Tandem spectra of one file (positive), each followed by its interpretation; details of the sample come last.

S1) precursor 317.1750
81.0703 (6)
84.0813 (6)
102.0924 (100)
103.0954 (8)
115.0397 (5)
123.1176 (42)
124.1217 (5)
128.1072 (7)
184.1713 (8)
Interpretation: Tentative composition C19H25O4+. This spectrum alone may not be enough to confirm it. Retention time: 175 s.

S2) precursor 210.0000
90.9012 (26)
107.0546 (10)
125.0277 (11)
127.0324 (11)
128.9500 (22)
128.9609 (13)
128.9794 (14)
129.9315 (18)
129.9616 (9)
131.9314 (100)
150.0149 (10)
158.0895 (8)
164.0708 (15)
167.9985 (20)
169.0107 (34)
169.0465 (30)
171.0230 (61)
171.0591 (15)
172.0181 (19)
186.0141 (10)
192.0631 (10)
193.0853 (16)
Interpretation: No confident formula. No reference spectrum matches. Retention time: 173 s.

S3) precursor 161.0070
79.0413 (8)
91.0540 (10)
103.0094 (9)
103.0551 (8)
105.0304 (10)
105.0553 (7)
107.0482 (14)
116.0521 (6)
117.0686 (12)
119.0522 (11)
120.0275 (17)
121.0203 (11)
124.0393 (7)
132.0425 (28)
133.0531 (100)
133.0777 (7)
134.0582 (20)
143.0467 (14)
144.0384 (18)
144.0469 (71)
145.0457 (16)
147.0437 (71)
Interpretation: No confident formula. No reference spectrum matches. Retention time: 171 s.

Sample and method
Organism or sample type: Lecanicillium psalliotae
Mass spectrometer: Xevo TQ MS
Study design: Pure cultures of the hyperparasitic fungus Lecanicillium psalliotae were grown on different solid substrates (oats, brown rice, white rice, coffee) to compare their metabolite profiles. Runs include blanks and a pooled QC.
Strain: H35
Medium: brown rice
Dataset: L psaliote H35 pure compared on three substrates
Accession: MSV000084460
